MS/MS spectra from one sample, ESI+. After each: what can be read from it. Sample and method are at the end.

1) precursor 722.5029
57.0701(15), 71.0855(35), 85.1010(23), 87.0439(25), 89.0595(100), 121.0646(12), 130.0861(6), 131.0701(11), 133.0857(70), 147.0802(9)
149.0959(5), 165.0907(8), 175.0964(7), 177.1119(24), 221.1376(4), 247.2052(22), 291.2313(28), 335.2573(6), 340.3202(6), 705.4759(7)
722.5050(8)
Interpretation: Tentatively CCCCCCCCCc1ccc(OCCOCCOCCOCCOCCOCCOCCOCCOCCOCCOCCO)cc1 or a related isomer (C37H68O12, [M+NH4]+). Likely class: Phenol ethers. Observed at 7.0 min.
Candidates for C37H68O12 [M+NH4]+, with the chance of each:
  0.37 CCCCCCCCCc1ccc(OCCOCCOCCOCCOCCOCCOCCOCCOCCOCCOCCO)cc1
  0.11 CCCCCCC(C)(C)c1ccc(OCCOCCOCCOCCOCCOCCOCCOCCOCCOCCOCCO)cc1
  0.06 CCC(C)CCC(CC)c1ccc(OCCOCCOCCOCCOCCOCCOCCOCCOCCOCCOCCO)cc1
  0.46 other
Peaks:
  m/z 722.5050 C37H72NO12+ (precursor)
  m/z 705.4759 C37H69O12+ (loss of NH3)
  m/z 340.3202 C21H42NO2+
  m/z 335.2573 C21H35O3+
  m/z 291.2313 C19H31O2+
  m/z 247.2052 C17H27O+
  m/z 221.1376 C10H21O5+
  m/z 177.1119 C8H17O4+
  m/z 175.0964 C8H15O4+
  m/z 165.0907 C10H13O2+
  m/z 149.0959 C10H13O+
  m/z 147.0802 C10H11O+
  m/z 133.0857 C6H13O3+
  m/z 131.0701 C6H11O3+
  m/z 121.0646 C8H9O+
  m/z 89.0595 C4H9O2+
  m/z 87.0439 C4H7O2+
  m/z 85.1010 C6H13+
  m/z 71.0855 C5H11+
  m/z 57.0701 C4H9+

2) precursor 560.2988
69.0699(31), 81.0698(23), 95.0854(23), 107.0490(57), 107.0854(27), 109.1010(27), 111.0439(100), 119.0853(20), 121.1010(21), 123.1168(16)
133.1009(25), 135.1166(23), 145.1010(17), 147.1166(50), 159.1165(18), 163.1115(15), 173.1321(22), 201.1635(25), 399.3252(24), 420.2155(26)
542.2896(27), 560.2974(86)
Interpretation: Ion formula probably C34H42NO6+. Observed at 7.2 min.
Peaks:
  m/z 560.2974 C34H42NO6+ (precursor)
  m/z 542.2896 C34H40NO5+ (loss of H2O)
  m/z 420.2155 C26H30NO4+
  m/z 201.1635 C15H21+
  m/z 173.1321 C13H17+
  m/z 163.1115 C11H15O+
  m/z 159.1165 C12H15+
  m/z 147.1166 C11H15+
  m/z 145.1010 C11H13+
  m/z 135.1166 C10H15+
  m/z 133.1009 C10H13+
  m/z 123.1168 C9H15+
  m/z 121.1010 C9H13+
  m/z 119.0853 C9H11+
  m/z 111.0439 C6H7O2+
  m/z 109.1010 C8H13+
  m/z 107.0854 C8H11+
  m/z 107.0490 C7H7O+
  m/z 95.0854 C7H11+
  m/z 81.0698 C6H9+
  m/z 69.0699 C5H9+

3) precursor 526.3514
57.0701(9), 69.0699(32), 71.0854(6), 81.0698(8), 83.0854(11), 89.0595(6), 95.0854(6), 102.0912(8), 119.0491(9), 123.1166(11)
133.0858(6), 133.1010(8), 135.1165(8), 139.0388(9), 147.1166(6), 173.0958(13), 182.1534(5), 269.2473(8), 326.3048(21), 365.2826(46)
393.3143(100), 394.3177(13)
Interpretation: Ion formula probably C32H48NO5+. Another ion of the same compound would help confirm this. Observed at 7.2 min.
Peaks:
  m/z 393.3143 C28H41O+
  m/z 365.2826 C26H37O+
  m/z 326.3048 C20H40NO2+
  m/z 269.2473 C17H33O2+
  m/z 182.1534 C11H20NO+
  m/z 173.0958 C12H13O+
  m/z 147.1166 C11H15+
  m/z 139.0388 C7H7O3+
  m/z 135.1165 C10H15+
  m/z 133.1010 C10H13+
  m/z 123.1166 C9H15+
  m/z 119.0491 C8H7O+
  m/z 102.0912 C5H12NO+
  m/z 95.0854 C7H11+
  m/z 83.0854 C6H11+
  m/z 81.0698 C6H9+
  m/z 71.0854 C5H11+
  m/z 69.0699 C5H9+
  m/z 57.0701 C4H9+

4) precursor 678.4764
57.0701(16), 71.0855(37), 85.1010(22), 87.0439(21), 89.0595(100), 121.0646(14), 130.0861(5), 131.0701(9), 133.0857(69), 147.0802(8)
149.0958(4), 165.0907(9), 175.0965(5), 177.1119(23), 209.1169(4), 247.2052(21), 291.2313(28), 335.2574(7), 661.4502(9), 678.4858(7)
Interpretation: Tentatively CCCCCCCCCc1ccc(OCCOCCOCCOCCOCCOCCOCCOCCOCCOCCO)cc1 or a related isomer (C35H64O11, [M+NH4]+). Observed at 7.0 min.
Candidates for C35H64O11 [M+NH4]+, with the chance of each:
  0.18 CCCCCCCCCc1ccc(OCCOCCOCCOCCOCCOCCOCCOCCOCCOCCO)cc1
  0.14 CCCCCCC(C)(C)c1ccc(OCCOCCOCCOCCOCCOCCOCCOCCOCCOCCO)cc1
  0.06 CC(C)CC(C)CC(C)c1ccc(OCCOCCOCCOCCOCCOCCOCCOCCOCCOCCO)cc1
  0.62 other
Peaks:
  m/z 661.4502 C35H65O11+ (loss of NH3)
  m/z 335.2574 C21H35O3+
  m/z 291.2313 C19H31O2+
  m/z 247.2052 C17H27O+
  m/z 209.1169 C12H17O3+
  m/z 177.1119 C8H17O4+
  m/z 175.0965 C8H15O4+
  m/z 165.0907 C10H13O2+
  m/z 149.0958 C10H13O+
  m/z 147.0802 C10H11O+
  m/z 133.0857 C6H13O3+
  m/z 131.0701 C6H11O3+
  m/z 121.0646 C8H9O+
  m/z 89.0595 C4H9O2+
  m/z 87.0439 C4H7O2+
  m/z 85.1010 C6H13+
  m/z 71.0855 C5H11+
  m/z 57.0701 C4H9+

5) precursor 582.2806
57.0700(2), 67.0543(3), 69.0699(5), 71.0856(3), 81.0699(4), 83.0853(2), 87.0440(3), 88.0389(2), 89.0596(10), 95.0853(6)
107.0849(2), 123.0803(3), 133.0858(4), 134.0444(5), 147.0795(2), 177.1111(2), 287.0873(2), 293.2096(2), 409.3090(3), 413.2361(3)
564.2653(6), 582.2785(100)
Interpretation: Low-mass fragments fit 133.0858 C6H13O3+, 123.0803 C8H11O+, 107.0849 C8H11+, 95.0853 C7H11+, 89.0596 C4H9O2+, 88.0389 C3H6NO2+, 87.0440 C4H7O2+, 83.0853 C6H11+, 81.0699 C6H9+, 71.0856 C5H11+, 69.0699 C5H9+, 67.0543 C5H7+, 57.0700 C4H9+. Observed at 7.0 min.

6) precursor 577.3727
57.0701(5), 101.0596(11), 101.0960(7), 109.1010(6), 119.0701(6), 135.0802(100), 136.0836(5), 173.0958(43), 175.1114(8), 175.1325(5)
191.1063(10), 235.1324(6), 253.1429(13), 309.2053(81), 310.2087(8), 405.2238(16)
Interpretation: C33H53O8+; most likely C33H52O8 as [M+H]+. No structure assigned. Observed at 7.1 min.
Candidates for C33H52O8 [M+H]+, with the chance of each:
  0.17 CCCCOCCOCC(O)COc1ccc(C(C)(C)c2ccc(OCC(O)COCCOCCCC)cc2)cc1 (in silico)
  0.83 other
Peaks:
  m/z 309.2053 C18H29O4+
  m/z 253.1429 C14H21O4+
  m/z 235.1324 C14H19O3+
  m/z 191.1063 C12H15O2+
  m/z 175.1325 C9H19O3+
  m/z 175.1114 C12H15O+
  m/z 173.0958 C12H13O+
  m/z 135.0802 C9H11O+
  m/z 119.0701 C5H11O3+
  m/z 109.1010 C8H13+
  m/z 101.0960 C6H13O+
  m/z 101.0596 C5H9O2+
  m/z 57.0701 C4H9+

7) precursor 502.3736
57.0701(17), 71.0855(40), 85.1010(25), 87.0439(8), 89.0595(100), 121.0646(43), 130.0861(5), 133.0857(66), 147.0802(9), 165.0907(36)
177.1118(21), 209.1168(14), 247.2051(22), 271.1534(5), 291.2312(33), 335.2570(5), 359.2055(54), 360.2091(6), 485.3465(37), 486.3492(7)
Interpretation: Tentatively CCCCCCCCCc1ccc(OCCOCCOCCOCCOCCOCCO)cc1 or a related isomer (C27H48O7, [M+NH4]+). Likely class: Benzene and substituted derivatives. Observed at 7.1 min.
Candidates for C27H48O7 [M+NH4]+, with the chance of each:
  0.21 CCCCCCC(C)(C)c1ccc(OCCOCCOCCOCCOCCOCCO)cc1
  0.14 CCCCCCCCCc1ccc(OCCOCCOCCOCCOCCOCCO)cc1
  0.65 other
Peaks:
  m/z 485.3465 C27H49O7+ (loss of NH3)
  m/z 359.2055 C18H31O7+
  m/z 271.1534 C14H23O5+
  m/z 247.2051 C17H27O+
  m/z 209.1168 C12H17O3+
  m/z 165.0907 C10H13O2+
  m/z 147.0802 C10H11O+
  m/z 121.0646 C8H9O+
  m/z 87.0439 C4H7O2+
  m/z 85.1010 C6H13+
  m/z 71.0855 C5H11+
  m/z 57.0701 C4H9+

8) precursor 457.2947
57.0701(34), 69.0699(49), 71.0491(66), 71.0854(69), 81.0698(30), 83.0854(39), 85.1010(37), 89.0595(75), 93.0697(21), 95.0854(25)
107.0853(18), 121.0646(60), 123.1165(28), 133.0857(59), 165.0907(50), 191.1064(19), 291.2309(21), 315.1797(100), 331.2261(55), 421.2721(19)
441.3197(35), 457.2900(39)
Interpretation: Ion formula probably C28H41O5+. This scan alone may not settle the call. Observed at 7.1 min.
Peaks:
  m/z 457.2900 C28H41O5+ (precursor)
  m/z 421.2721 C28H37O3+ (loss of 2 H2O)
  m/z 331.2261 C21H31O3+
  m/z 291.2309 C19H31O2+
  m/z 191.1064 C12H15O2+
  m/z 165.0907 C10H13O2+
  m/z 123.1165 C9H15+
  m/z 121.0646 C8H9O+
  m/z 107.0853 C8H11+
  m/z 95.0854 C7H11+
  m/z 93.0697 C7H9+
  m/z 85.1010 C6H13+
  m/z 83.0854 C6H11+
  m/z 81.0698 C6H9+
  m/z 71.0854 C5H11+
  m/z 71.0491 C4H7O+
  m/z 69.0699 C5H9+
  m/z 57.0701 C4H9+

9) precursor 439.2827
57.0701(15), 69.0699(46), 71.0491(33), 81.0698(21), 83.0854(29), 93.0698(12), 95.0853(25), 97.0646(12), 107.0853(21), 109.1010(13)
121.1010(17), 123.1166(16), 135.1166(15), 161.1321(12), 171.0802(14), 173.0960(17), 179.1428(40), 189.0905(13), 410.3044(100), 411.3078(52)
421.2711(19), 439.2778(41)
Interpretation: The ion is C28H39O4+. This scan alone may not settle the call. Observed at 7.1 min.
Peaks:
  m/z 189.0905 C12H13O2+
  m/z 179.1428 C12H19O+
  m/z 173.0960 C12H13O+
  m/z 171.0802 C12H11O+
  m/z 161.1321 C12H17+
  m/z 135.1166 C10H15+
  m/z 123.1166 C9H15+
  m/z 121.1010 C9H13+
  m/z 109.1010 C8H13+
  m/z 107.0853 C8H11+
  m/z 97.0646 C6H9O+
  m/z 95.0853 C7H11+
  m/z 93.0698 C7H9+
  m/z 83.0854 C6H11+
  m/z 81.0698 C6H9+
  m/z 71.0491 C4H7O+
  m/z 69.0699 C5H9+
  m/z 57.0701 C4H9+

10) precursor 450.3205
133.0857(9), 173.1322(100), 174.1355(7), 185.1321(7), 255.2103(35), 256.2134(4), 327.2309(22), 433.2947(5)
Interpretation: [M+NH4]+ of C26H40O5, probably CC(C)c1ccc2c(c1)CCC1C(C)(C(=O)OCCOCCOCCO)CCCC21C. Likely class: Prenol lipids. Observed at 7.1 min.
Candidates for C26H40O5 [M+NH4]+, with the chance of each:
  0.74 CC(C)c1ccc2c(c1)CCC1C(C)(C(=O)OCCOCCOCCO)CCCC21C
  0.26 other
Peaks:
  m/z 433.2947 C26H41O5+ (loss of NH3)
  m/z 255.2103 C19H27+ from *C1(C)CCCC2(C)c3ccc(C(C)C)cc3CCC12
  m/z 185.1321 C14H17+
  m/z 173.1322 C13H17+

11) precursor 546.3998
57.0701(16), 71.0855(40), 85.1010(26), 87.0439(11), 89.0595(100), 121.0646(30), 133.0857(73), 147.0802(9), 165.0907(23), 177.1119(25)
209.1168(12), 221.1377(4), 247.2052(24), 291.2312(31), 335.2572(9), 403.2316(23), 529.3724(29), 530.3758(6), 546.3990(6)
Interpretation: Tentatively CCCCCCCCCc1ccc(OCCOCCOCCOCCOCCOCCOCCO)cc1 or a related isomer (C29H52O8, [M+NH4]+). Likely class: Benzene and substituted derivatives. Observed at 7.1 min.
Candidates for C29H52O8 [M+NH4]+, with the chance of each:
  0.22 CCCCCCCCCc1ccc(OCCOCCOCCOCCOCCOCCOCCO)cc1
  0.18 CCCCCCC(C)(C)c1ccc(OCCOCCOCCOCCOCCOCCOCCO)cc1
  0.60 other
Peaks:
  m/z 546.3990 C29H56NO8+ (precursor)
  m/z 529.3724 C29H53O8+ (loss of NH3)
  m/z 403.2316 C20H35O8+
  m/z 291.2312 C19H31O2+
  m/z 247.2052 C17H27O+
  m/z 209.1168 C12H17O3+
  m/z 165.0907 C10H13O2+
  m/z 147.0802 C10H11O+
  m/z 121.0646 C8H9O+
  m/z 87.0439 C4H7O2+
  m/z 85.1010 C6H13+
  m/z 71.0855 C5H11+
  m/z 57.0701 C4H9+

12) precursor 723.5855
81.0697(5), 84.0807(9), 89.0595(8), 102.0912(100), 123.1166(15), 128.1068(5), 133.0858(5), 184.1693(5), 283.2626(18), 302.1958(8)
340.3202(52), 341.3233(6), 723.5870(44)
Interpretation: Ion formula probably C42H79N2O7+. This scan alone may not settle the call. Observed at 7.1 min.
Candidates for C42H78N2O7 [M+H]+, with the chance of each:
  0.12 CCCCCCCCCCCCCCCC(=O)OCCN1C(C)(C)CC(OC(=O)CCC(=O)OC2CC(C)(C)N(CCO)C(C)(C)C2)CC1(C)C (in silico)
  0.88 other
Peaks:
  m/z 723.5870 C42H79N2O7+ (precursor)
  m/z 340.3202 C21H42NO2+
  m/z 302.1958 C15H28NO5+
  m/z 283.2626 C18H35O2+
  m/z 184.1693 C11H22NO+
  m/z 128.1068 C7H14NO+
  m/z 123.1166 C9H15+
  m/z 102.0912 C5H12NO+
  m/z 84.0807 C5H10N+
  m/z 81.0697 C6H9+

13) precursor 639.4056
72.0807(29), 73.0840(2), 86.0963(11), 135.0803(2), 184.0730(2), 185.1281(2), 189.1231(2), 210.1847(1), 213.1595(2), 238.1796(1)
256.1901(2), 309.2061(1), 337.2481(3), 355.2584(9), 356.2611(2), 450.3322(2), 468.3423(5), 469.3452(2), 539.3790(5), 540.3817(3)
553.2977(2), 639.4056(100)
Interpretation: Low-mass fragments fit 135.0803 C9H11O+, 86.0963 C5H12N+, 72.0807 C4H10N+. Observed at 7.1 min.

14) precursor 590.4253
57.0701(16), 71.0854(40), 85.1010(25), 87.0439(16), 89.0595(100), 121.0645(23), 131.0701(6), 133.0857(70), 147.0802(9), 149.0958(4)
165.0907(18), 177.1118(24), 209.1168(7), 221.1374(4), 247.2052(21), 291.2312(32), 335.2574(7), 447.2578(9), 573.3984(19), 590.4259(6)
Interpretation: Tentatively CCCCCCCCCc1ccc(OCCOCCOCCOCCOCCOCCOCCOCCO)cc1 or a related isomer (C31H56O9, [M+NH4]+). Likely class: Phenol ethers. Observed at 7.1 min.
Candidates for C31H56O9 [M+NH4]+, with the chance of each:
  0.30 CCCCCCCCCc1ccc(OCCOCCOCCOCCOCCOCCOCCOCCO)cc1
  0.20 CCCCCCC(C)(C)c1ccc(OCCOCCOCCOCCOCCOCCOCCOCCO)cc1
  0.50 other
Peaks:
  m/z 590.4259 C31H60NO9+ (precursor)
  m/z 573.3984 C31H57O9+ (loss of NH3)
  m/z 447.2578 C22H39O9+
  m/z 291.2312 C19H31O2+
  m/z 247.2052 C17H27O+
  m/z 209.1168 C12H17O3+
  m/z 165.0907 C10H13O2+
  m/z 149.0958 C10H13O+
  m/z 147.0802 C10H11O+
  m/z 131.0701 C6H11O3+
  m/z 121.0645 C8H9O+
  m/z 87.0439 C4H7O2+
  m/z 85.1010 C6H13+
  m/z 71.0854 C5H11+
  m/z 57.0701 C4H9+

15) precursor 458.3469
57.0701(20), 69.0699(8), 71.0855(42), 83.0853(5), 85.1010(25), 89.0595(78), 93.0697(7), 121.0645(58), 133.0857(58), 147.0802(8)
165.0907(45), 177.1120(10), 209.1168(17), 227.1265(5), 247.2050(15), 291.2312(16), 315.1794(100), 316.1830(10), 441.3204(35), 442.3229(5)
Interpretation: Tentatively CCCCCCCCCc1ccc(OCCOCCOCCOCCOCCO)cc1 or a related isomer (C25H44O6, [M+NH4]+). Likely class: Benzene and substituted derivatives. Observed at 7.1 min.
Candidates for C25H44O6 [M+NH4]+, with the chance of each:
  0.28 CCCCCCC(C)(C)c1ccc(OCCOCCOCCOCCOCCO)cc1
  0.14 CCCCCCCCCc1ccc(OCCOCCOCCOCCOCCO)cc1
  0.58 other
Peaks:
  m/z 441.3204 C25H45O6+ (loss of NH3)
  m/z 315.1794 C16H27O6+
  m/z 247.2050 C17H27O+
  m/z 227.1265 C12H19O4+
  m/z 209.1168 C12H17O3+
  m/z 165.0907 C10H13O2+
  m/z 147.0802 C10H11O+
  m/z 121.0645 C8H9O+
  m/z 93.0697 C7H9+
  m/z 85.1010 C6H13+
  m/z 83.0853 C6H11+
  m/z 71.0855 C5H11+
  m/z 69.0699 C5H9+
  m/z 57.0701 C4H9+

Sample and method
Sample origin: Alternaria
Mass spectrometer: Q Exactive
Material: fungal culture extract
Time: 3 weeks
Extract: ethyl acetate
Method: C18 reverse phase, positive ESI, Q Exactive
Data set: Chemical and Genetic Fungal Diversity
Accession: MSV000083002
